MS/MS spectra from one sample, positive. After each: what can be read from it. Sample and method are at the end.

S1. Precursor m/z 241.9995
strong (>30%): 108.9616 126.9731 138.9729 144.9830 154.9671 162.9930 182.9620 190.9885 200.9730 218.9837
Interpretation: Reads as inorganic or metal-containing ion. Confidence 0.80. tR 0.2 min.

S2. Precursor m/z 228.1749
strong (>30%): 228.1753 [C16H22N+ precursor]
medium (5-30%): 172.1119 [C12H14N+ (C4H8 lost)] 173.1183
weak (<5%): 100.1128 [C6H14N+] 186.1268 [C13H16N+ (C3H6 lost)] 198.1314
Interpretation: Ion formula C16H22N+; adduct and structure open. A better scan would help confirm this. Confidence 0.98. tR 3.6 min.

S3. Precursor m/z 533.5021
strong (>30%): 278.2453 [C16H33NNaO+]
medium (5-30%): 279.2493 531.3875
weak (<5%): 200.9507 280.2542
Interpretation: Tentative composition C32H66N2NaO2+. Confidence 0.67. tR 7.8 min.

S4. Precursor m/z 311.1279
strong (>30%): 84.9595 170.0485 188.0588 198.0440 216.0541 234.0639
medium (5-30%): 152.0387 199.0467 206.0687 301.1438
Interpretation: Likely calcium adduct ion: CaC13H23N2O4+. Confidence 0.59. tR 1.2 min.

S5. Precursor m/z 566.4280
strong (>30%): 548.4175 [C30H54N5O4+ (H2O lost)] 566.4274 [C30H56N5O5+ precursor]
medium (5-30%): 114.0915 [C6H12NO+] 209.1649 [C12H21N2O+] 226.1911 [C12H24N3O+] 228.1598 [C12H22NO3+] 322.2493 [C18H32N3O2+] 435.3329 [C24H43N4O3+] 453.3470 [C29H45N2O2+] 549.4211
Interpretation: C30H56N5O5+; most likely C30H55N5O5 as [M+H]+. No structure assigned. Confidence 0.85. tR 3.6 min.
Candidates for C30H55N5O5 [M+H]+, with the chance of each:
  O=C1CCCCCNC(=O)CCCCCNC(=O)CCCCCNC(=O)CCCCCNC(=O)CCCCCN1, p=0.45
  something else, p=0.55

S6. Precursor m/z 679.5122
strong (>30%): 679.5124 [C36H67N6O6+ precursor]
medium (5-30%): 209.1646 [C12H21N2O+] 210.1489 [C12H20NO2+] 336.2296 661.5022 [C36H65N6O5+ (H2O lost)] 662.5049
weak (<5%): 326.2809 435.3323 [C24H43N4O3+] 452.3600 [C24H46N5O3+] 552.4485 [C30H58N5O4+]
Interpretation: Tentatively O=C1CCCCC(=O)NCCCCCCNC(=O)CCCCC(=O)NCCCCCCNC(=O)CCCCC(=O)NCCCCCCN1 (C36H66N6O6, [M+H]+). Confidence 0.60. tR 4.0 min.
Candidates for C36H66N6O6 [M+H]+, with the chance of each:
  O=C1CCCCC(=O)NCCCCCCNC(=O)CCCCC(=O)NCCCCCCNC(=O)CCCCC(=O)NCCCCCCN1, p=0.60
  something else, p=0.40

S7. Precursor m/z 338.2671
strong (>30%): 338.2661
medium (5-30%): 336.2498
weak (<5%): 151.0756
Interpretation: Tentative composition C18H37NNaO3+. Another ion of the same compound would help confirm this. tR 5.6 min.

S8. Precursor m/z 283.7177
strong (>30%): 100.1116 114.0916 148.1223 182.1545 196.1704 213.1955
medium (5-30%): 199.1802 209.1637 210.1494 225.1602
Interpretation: Formula: undetermined. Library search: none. tR 3.8 min.

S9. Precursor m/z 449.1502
strong (>30%): 337.0241 [C11H15O8P2+] 393.0876
medium (5-30%): 83.0480 141.0689 [C11H9+] 151.0131 163.0139 175.0177 338.0290 394.0916
weak (<5%): 187.0177
Interpretation: Tentatively CC(C)(C)c1ccc(OP2(=O)OCC3(COP(=O)(O)OC3)CO2)c(C(C)(C)C)c1 (C19H30O8P2, [M+H]+). Confidence 0.55. tR 5.2 min.
Candidates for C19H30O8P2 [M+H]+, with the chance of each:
  CC(C)(C)c1ccc(OP2(=O)OCC3(COP(=O)(O)OC3)CO2)c(C(C)(C)C)c1, p=0.55
  something else, p=0.45

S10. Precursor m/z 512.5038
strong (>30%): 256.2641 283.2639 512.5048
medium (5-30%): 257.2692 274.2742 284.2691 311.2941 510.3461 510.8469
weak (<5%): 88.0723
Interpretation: Ion formula C32H66NO3+; adduct and structure open. A better scan would help confirm this. tR 9.0 min.

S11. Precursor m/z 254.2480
strong (>30%): 83.0855 [C6H11+] 95.0849 [C7H11+] 97.0638 [C6H9O+] 97.1013 [C7H13+] 100.0752 [C5H10NO+] 107.0857 [C8H11+] 111.0797 [C7H11O+] 121.1007 [C9H13+] 135.1169 [C10H15+] 254.2475 [C16H32NO+ precursor]
Interpretation: C16H32NO+; most likely C16H31NO as [M+H]+. No structure assigned. Class: Fatty Acyls. Confidence 0.73. tR 7.2 min.

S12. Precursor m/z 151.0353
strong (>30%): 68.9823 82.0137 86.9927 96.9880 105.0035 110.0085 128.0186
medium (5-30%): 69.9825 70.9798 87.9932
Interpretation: Likely magnesium adduct ion: MgC5H7N2O2+. Confidence 0.53. tR 0.2 min.

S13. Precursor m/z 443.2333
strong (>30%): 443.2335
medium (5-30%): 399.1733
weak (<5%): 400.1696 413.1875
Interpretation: Ion formula C28H31N2O3+; adduct and structure open. A better scan would help confirm this. tR 5.7 min.

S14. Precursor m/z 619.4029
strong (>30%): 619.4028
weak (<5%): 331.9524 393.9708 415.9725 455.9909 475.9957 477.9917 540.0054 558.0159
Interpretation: Tentative composition C30H60NaO11+. tR 7.0 min.

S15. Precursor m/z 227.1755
strong (>30%): 100.1120 [C6H14N+] 154.1226 [C9H16NO+ (C3H7NO lost)] 182.1534 [C11H20NO+ (CH3NO lost)] 199.1801 [C11H23N2O+ (CO lost)]
medium (5-30%): 83.0850 [C6H11+] 111.0445 [C6H7O2+] 126.0913 [C7H12NO+] 140.1068 [C8H14NO+ (C4H9NO lost)] 141.1141 225.1594
Interpretation: Tentatively 1,8-diazacyclotetradecane-2,7-dione, O=C1CCCCC(=O)NCCCCCCN1 (C12H22N2O2, [M+H]+). Confidence 0.58. tR 3.5 min.
Candidates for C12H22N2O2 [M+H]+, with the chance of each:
  1,8-diazacyclotetradecane-2,7-dione, O=C1CCCCC(=O)NCCCCCCN1, p=0.58
  something else, p=0.42

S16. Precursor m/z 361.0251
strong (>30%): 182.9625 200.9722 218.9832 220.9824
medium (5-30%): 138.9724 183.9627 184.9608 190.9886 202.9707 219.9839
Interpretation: Reads as inorganic or metal-containing ion. Confidence 0.80. tR 0.2 min.

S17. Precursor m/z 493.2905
strong (>30%): 251.0659 [C7H17NaO6P+] 363.1918
medium (5-30%): 120.9642 171.0972 210.1146 252.0680 364.1950 381.1641 [C14H31NaO8P+] 493.2894 [C22H47NaO8P+ precursor]
weak (<5%): 233.0530
Interpretation: C22H47NaO8P+; most likely C22H47O8P as [M+Na]+. No structure assigned. Confidence 0.82. tR 7.0 min.

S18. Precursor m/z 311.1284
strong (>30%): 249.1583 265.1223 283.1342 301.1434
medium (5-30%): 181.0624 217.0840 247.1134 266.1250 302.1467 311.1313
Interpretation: Losses from the precursor: CO to 283.1342, CH2O2 to 265.1223. Formula: undetermined. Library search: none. tR 1.9 min.

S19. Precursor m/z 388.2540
strong (>30%): 89.0595 [C4H9O2+ (*CCOCCO)] 133.0852 [C6H13O3+ (*CCOCCOCCO)] 177.1120 [C8H17O4+ (*CCOCCOCCOCCO)]
medium (5-30%): 134.0899 221.1379 371.2278 [C16H35O9+ (NH3 lost)]
weak (<5%): 87.0429 90.0632 239.1480 323.2538
Interpretation: [M+NH4]+ of C16H34O9, probably Octaethylene glycol, OCCOCCOCCOCCOCCOCCOCCOCCO. Class: Organooxygen compounds. Confidence 0.89. tR 3.0 min.
Candidates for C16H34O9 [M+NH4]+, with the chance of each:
  Octaethylene glycol, OCCOCCOCCOCCOCCOCCOCCOCCO, p=0.89
  something else, p=0.11

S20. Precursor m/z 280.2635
strong (>30%): 81.0694 [C6H9+] 95.0852 [C7H11+] 109.1019 [C8H13+] 119.0851 [C9H11+] 133.1012 [C10H13+] 147.1162 [C11H15+]
medium (5-30%): 91.0546 [C7H7+] 93.0701 [C7H9+] 107.0853 [C8H11+] 121.1013 [C9H13+]
Interpretation: Ion formula C18H34NO+; adduct and structure open. Class: Fatty Acyls. Confidence 1.00. tR 6.2 min.

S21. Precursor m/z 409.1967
strong (>30%): 185.1147 [C8H18NaO3+] 265.0808 [C8H19NaO6P+] 409.1956 [C16H35NaO8P+ precursor]
medium (5-30%): 146.9815 [C2H5NaO4P+] 186.1182 191.0077 [C4H9NaO5P+] 247.0701 [C8H17NaO5P+] 266.0840 321.1445
weak (<5%): 120.9649
Interpretation: Tentatively bis[2-(2-butoxyethoxy)ethyl] hydrogen phosphate, CCCCOCCOCCOP(=O)(O)OCCOCCOCCCC (C16H35O8P, [M+Na]+). Class: Organic phosphoric acids and derivatives. Confidence 0.69. tR 4.4 min.
Candidates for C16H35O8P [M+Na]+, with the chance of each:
  bis[2-(2-butoxyethoxy)ethyl] hydrogen phosphate, CCCCOCCOCCOP(=O)(O)OCCOCCOCCCC, p=0.69
  something else, p=0.31

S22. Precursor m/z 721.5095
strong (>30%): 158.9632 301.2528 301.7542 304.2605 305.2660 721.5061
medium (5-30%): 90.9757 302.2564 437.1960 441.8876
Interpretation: Ion formula C38H73O12+; adduct and structure open. A better scan would help confirm this. tR 7.9 min.

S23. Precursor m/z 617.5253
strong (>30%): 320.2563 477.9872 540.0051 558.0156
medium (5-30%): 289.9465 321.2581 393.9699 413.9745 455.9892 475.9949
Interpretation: Tentative composition C36H70N2NaO4+. Much of the strong signal is not assigned to this ion. tR 6.3 min.

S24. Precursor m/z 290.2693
strong (>30%): 242.2480 [C15H32NO+ (CH4O2 lost)] 290.2701 [C16H36NO3+ precursor]
medium (5-30%): 88.0752 [C4H10NO+] 118.0852 [C5H12NO2+] 243.2507 272.2570
weak (<5%): 74.0594 122.0799 246.2422 288.2900
Interpretation: C16H36NO3+; most likely C16H35NO3 as [M+H]+. No structure assigned. Class: Organonitrogen compounds. Confidence 0.81. tR 5.3 min.
Candidates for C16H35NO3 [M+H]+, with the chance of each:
  N,N-bis(2-hydroxyethyl)dodecan-1-amine oxide, CCCCCCCCCCCC[N+]([O-])(CCO)CCO, p=0.46
  something else, p=0.54

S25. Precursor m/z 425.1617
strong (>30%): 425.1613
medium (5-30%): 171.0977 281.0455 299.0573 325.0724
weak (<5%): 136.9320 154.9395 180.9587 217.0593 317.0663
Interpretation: Reads as metal adduct ion. Confidence 0.51. tR 4.5 min.

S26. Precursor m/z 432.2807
strong (>30%): 89.0596 [C4H9O2+ (*CCOCCO)] 133.0857 [C6H13O3+ (*CCOCCOCCO)] 177.1123 [C8H17O4+ (*CCOCCOCCOCCO)]
medium (5-30%): 90.0636 131.0697 [C6H11O3+] 134.0883 362.2407 415.2534 [C18H39O10+ (NH3 lost)]
weak (<5%): 87.0436 371.2299
Interpretation: [M+NH4]+ of C18H38O10, probably Nonaethylene glycol, OCCOCCOCCOCCOCCOCCOCCOCCOCCO. Class: Organooxygen compounds. Confidence 0.87. tR 3.1 min.
Candidates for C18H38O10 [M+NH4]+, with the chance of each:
  Nonaethylene glycol, OCCOCCOCCOCCOCCOCCOCCOCCOCCO, p=0.87
  something else, p=0.13

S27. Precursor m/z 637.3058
strong (>30%): 337.0237 [C11H15O8P2+] 393.0873 [C15H23O8P2+] 525.1797 [C25H35O8P2+] 581.2427 [C29H43O8P2+ (C4H8 lost)]
medium (5-30%): 147.1162 [C11H15+] 469.1175 [C21H27O8P2+] 526.1829 582.2475 583.2494 637.3060 [C33H51O8P2+ precursor]
Interpretation: Tentative composition C33H51O8P2+. Confidence 0.58. tR 8.2 min.
Candidates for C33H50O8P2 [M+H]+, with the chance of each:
  CC(C)(C)c1ccc(OP2(=O)OCC3(CO2)COP(=O)(Oc2ccc(C(C)(C)C)cc2C(C)(C)C)OC3)c(C(C)(C)C)c1, p=0.47
  something else, p=0.53

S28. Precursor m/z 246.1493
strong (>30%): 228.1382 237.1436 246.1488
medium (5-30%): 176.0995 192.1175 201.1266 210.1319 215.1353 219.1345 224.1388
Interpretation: Losses from the precursor: H2O to 228.1382, CH3NO to 201.1266. Formula: undetermined. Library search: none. tR 3.4 min.

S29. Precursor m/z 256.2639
strong (>30%): 256.2635 [C16H34NO+ precursor]
medium (5-30%): 88.0756 [C4H10NO+] 102.0910 [C5H12NO+] 116.1063 [C6H14NO+]
weak (<5%): 74.0597 [C3H8NO+] 95.0856 [C7H11+] 97.1018 [C7H13+] 130.1240 144.1377 [C8H18NO+] 172.1709
Interpretation: [M+H]+ of C16H33NO; probably Palmitamide, CCCCCCCCCCCCCCCC(N)=O or a near isomer. Class: Fatty Acyls. Confidence 0.75. tR 7.8 min.
Candidates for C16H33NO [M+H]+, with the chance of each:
  Palmitamide, CCCCCCCCCCCCCCCC(N)=O, p=0.75
  something else, p=0.25

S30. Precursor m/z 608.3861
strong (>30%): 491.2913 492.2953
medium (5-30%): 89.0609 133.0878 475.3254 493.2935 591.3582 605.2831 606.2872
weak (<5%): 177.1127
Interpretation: Ion formula C26H58NO14+; adduct and structure open. A better scan would help confirm this. tR 3.5 min.

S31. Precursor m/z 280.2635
strong (>30%): 81.0694 [C6H9+] 93.0698 [C7H9+] 95.0854 [C7H11+] 105.0693 [C8H9+] 107.0841 109.1004 [C8H13+] 133.1011 [C10H13+] 147.1164 [C11H15+]
medium (5-30%): 121.1012 [C9H13+] 263.2360 [C18H31O+ (NH3 lost)]
Interpretation: Ion formula C18H34NO+; adduct and structure open. Class: Fatty Acyls. Confidence 1.00. tR 7.4 min.

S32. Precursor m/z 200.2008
strong (>30%): 200.2013 [C12H26NO+ precursor]
medium (5-30%): 71.0491 [C4H7O+] 88.0749 [C4H10NO+] 102.0906 [C5H12NO+ (C7H14 lost)] 128.9516
weak (<5%): 116.1071 [C6H14NO+ (C6H12 lost)] 121.0984
Interpretation: [M+H]+ of C12H25NO; a weak lead is Dodecanamide, CCCCCCCCCCCC(N)=O or something close to it. Confidence 0.56. tR 6.2 min.
Candidates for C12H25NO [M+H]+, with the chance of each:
  Dodecanamide, CCCCCCCCCCCC(N)=O, p=0.56
  something else, p=0.44

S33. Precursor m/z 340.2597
strong (>30%): 100.1119 [C6H14N+] 182.1540 [C11H20NO+] 209.1646 [C12H21N2O+] 210.1491 [C12H20NO2+] 213.1779
medium (5-30%): 111.0440 [C6H7O2+] 141.1147 199.1805 [C11H23N2O+] 227.1755 [C12H23N2O2+] 326.2803
Interpretation: Tentative composition C18H34N3O3+. Confidence 0.61. tR 3.9 min.
Candidates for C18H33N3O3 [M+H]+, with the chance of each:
  O=C1CCCCCNC(=O)CCCCC(=O)NCCCCCCN1 (in silico), p=0.23
  something else, p=0.77

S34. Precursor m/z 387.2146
strong (>30%): 89.0596 [C4H9O2+] 145.1219 [C8H17O2+ (*CCOCCOCCCC)]
medium (5-30%): 98.9841 [H4O4P+] 101.0957 [C6H13O+ (*CCOCCCC)] 124.9996 [C2H6O4P+] 187.0357 [C4H12O6P+] 243.0991 [C8H20O6P+ (*OP(=O)(O)OCCOCCOCCCC)]
weak (<5%): 73.0642 90.0620 169.0255
Interpretation: [M+H]+ of C16H35O8P, probably bis[2-(2-butoxyethoxy)ethyl] hydrogen phosphate, CCCCOCCOCCOP(=O)(O)OCCOCCOCCCC. Class: Organic phosphoric acids and derivatives. Confidence 0.70. tR 4.4 min.
Candidates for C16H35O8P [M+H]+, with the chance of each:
  bis[2-(2-butoxyethoxy)ethyl] hydrogen phosphate, CCCCOCCOCCOP(=O)(O)OCCOCCOCCCC, p=0.70
  something else, p=0.30

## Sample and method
Source given for the study: Marine Sediment
Instrument: impact
Study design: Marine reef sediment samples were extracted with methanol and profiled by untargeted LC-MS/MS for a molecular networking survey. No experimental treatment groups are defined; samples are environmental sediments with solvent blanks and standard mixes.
Extract: 50% methanol
Method: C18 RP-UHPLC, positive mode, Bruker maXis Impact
Material: marine reef sediment
Data set: SEED Sediment Samples Dec 2018
